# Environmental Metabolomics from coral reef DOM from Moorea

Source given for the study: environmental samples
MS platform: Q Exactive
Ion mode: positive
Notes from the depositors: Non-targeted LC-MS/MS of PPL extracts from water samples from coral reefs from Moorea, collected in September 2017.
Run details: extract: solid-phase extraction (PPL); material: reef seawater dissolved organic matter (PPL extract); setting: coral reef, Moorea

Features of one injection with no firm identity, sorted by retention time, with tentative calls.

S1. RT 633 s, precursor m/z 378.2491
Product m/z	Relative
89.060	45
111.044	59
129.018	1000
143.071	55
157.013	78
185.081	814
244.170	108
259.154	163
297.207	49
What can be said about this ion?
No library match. No formula scored well. By mass alone: 157.013 C6H5O5+, 143.071 C7H11O3+, 129.018 C5H5O4+, 111.044 C6H7O2+.

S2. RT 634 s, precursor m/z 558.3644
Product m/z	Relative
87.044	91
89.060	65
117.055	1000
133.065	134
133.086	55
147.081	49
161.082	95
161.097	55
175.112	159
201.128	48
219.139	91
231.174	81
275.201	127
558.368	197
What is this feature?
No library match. No formula scored well. By mass alone: 133.086 C6H13O3+, 117.055 C5H9O3+, 89.060 C4H9O2+, 87.044 C4H7O2+.

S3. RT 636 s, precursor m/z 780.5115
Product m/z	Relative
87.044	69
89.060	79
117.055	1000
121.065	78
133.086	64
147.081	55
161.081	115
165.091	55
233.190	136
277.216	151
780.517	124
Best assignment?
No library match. No formula scored well. By mass alone: 161.081 C7H13O4+, 133.086 C6H13O3+, 121.065 C8H9O+, 117.055 C5H9O3+, 89.060 C4H9O2+, 87.044 C4H7O2+.

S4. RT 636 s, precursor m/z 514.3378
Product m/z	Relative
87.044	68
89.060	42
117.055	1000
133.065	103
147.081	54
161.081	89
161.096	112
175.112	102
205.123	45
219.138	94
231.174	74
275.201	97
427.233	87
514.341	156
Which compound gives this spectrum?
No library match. No formula scored well. By mass alone: 161.081 C7H13O4+, 117.055 C5H9O3+, 87.044 C4H7O2+.

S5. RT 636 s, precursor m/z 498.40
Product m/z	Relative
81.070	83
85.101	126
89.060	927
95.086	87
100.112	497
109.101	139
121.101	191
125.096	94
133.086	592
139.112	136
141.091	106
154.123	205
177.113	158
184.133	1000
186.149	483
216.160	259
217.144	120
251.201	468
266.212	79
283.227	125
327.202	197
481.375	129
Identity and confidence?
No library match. No formula scored well. By mass alone: 154.123 C9H16NO+, 141.091 C8H13O2+, 139.112 C9H15O+, 133.086 C6H13O3+, 125.096 C8H13O+, 121.101 C9H13+, 109.101 C8H13+, 100.112 C6H14N+, 95.086 C7H11+, 89.060 C4H9O2+, 85.101 C6H13+, 81.070 C6H9+.

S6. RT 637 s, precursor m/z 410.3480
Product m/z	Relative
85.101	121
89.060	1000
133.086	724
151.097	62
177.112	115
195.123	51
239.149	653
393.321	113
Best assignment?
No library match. No formula scored well. By mass alone: 151.097 C6H15O4+, 133.086 C6H13O3+, 89.060 C4H9O2+, 85.101 C6H13+.

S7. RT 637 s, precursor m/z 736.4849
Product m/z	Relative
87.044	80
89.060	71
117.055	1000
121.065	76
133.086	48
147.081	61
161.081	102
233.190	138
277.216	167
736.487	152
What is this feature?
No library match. No formula scored well. By mass alone: 161.081 C7H13O4+, 121.065 C8H9O+, 117.055 C5H9O3+, 89.060 C4H9O2+, 87.044 C4H7O2+.

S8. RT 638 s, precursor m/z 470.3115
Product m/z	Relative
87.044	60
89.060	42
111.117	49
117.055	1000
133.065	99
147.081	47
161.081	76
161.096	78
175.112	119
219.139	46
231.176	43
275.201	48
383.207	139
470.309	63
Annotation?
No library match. No formula scored well. By mass alone: 161.081 C7H13O4+, 117.055 C5H9O3+, 87.044 C4H7O2+.

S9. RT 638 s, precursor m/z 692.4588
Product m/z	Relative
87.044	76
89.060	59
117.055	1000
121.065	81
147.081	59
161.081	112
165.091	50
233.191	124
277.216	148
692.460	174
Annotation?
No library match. No formula scored well. By mass alone: 161.081 C7H13O4+, 121.065 C8H9O+, 117.055 C5H9O3+, 89.060 C4H9O2+, 87.044 C4H7O2+.

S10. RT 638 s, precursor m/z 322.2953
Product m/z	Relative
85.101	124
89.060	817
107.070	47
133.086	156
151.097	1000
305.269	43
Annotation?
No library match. No formula scored well. By mass alone: 151.097 C6H15O4+, 89.060 C4H9O2+, 85.101 C6H13+.

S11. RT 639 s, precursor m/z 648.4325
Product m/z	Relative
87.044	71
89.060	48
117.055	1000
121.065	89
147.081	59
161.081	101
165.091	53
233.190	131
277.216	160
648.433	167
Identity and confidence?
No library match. No formula scored well. By mass alone: 161.081 C7H13O4+, 121.065 C8H9O+, 117.055 C5H9O3+, 87.044 C4H7O2+.

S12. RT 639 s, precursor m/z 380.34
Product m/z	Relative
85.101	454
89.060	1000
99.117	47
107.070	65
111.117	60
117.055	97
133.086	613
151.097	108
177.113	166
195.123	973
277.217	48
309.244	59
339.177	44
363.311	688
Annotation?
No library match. No formula scored well. By mass alone: 151.097 C6H15O4+, 133.086 C6H13O3+, 117.055 C5H9O3+, 111.117 C8H15+, 107.070 C4H11O3+, 89.060 C4H9O2+, 85.101 C6H13+.

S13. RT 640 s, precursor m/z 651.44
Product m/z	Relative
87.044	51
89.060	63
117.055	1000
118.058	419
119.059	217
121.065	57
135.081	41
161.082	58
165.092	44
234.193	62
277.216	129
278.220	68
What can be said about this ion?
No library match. No formula scored well. By mass alone: 121.065 C8H9O+, 117.055 C5H9O3+, 89.060 C4H9O2+, 87.044 C4H7O2+.

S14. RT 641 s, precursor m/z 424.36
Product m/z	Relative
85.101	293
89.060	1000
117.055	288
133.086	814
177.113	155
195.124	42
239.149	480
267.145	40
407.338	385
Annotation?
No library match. No formula scored well. By mass alone: 133.086 C6H13O3+, 117.055 C5H9O3+, 89.060 C4H9O2+, 85.101 C6H13+.

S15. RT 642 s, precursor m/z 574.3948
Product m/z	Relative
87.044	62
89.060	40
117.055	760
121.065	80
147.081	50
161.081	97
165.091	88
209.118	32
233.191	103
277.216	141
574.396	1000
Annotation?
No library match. No formula scored well. By mass alone: 161.081 C7H13O4+, 121.065 C8H9O+, 117.055 C5H9O3+, 89.060 C4H9O2+, 87.044 C4H7O2+.

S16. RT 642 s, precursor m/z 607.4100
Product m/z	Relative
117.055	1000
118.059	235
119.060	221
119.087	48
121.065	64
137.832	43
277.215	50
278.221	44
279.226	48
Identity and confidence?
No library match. No formula scored well. By mass alone: 121.065 C8H9O+, 117.055 C5H9O3+.

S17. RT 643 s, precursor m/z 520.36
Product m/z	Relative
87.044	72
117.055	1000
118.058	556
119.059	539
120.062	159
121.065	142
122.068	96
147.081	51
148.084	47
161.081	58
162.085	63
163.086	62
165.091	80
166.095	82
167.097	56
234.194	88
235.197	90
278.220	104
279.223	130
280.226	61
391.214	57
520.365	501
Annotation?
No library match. No formula scored well. By mass alone: 161.081 C7H13O4+, 121.065 C8H9O+, 117.055 C5H9O3+, 87.044 C4H7O2+.

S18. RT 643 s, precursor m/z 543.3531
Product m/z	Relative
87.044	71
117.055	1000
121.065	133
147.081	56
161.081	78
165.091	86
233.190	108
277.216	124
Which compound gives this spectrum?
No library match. No formula scored well. By mass alone: 161.081 C7H13O4+, 121.065 C8H9O+, 117.055 C5H9O3+, 87.044 C4H7O2+.

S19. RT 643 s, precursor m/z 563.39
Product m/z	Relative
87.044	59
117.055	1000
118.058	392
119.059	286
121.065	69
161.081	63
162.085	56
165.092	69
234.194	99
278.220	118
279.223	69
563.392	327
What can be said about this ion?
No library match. No formula scored well. By mass alone: 165.092 C10H13O2+, 161.081 C7H13O4+, 121.065 C8H9O+, 117.055 C5H9O3+, 87.044 C4H7O2+.

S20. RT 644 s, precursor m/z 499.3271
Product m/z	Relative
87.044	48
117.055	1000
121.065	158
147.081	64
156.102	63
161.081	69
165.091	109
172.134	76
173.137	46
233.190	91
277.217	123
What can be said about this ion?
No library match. No formula scored well. By mass alone: 172.134 C9H18NO2+, 161.081 C7H13O4+, 156.102 C8H14NO2+, 121.065 C8H9O+, 117.055 C5H9O3+.

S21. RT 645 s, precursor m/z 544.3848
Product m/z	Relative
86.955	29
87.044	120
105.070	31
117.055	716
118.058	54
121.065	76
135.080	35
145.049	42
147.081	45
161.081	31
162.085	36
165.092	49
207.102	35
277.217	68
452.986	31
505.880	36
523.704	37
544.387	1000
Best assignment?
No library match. No formula scored well. By mass alone: 165.092 C10H13O2+, 121.065 C8H9O+, 117.055 C5H9O3+, 87.044 C4H7O2+.

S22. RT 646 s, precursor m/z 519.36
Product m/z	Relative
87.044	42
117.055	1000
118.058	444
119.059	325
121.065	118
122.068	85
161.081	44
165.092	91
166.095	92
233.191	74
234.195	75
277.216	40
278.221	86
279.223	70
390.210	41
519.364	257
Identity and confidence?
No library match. No formula scored well. By mass alone: 165.092 C10H13O2+, 121.065 C8H9O+, 117.055 C5H9O3+.
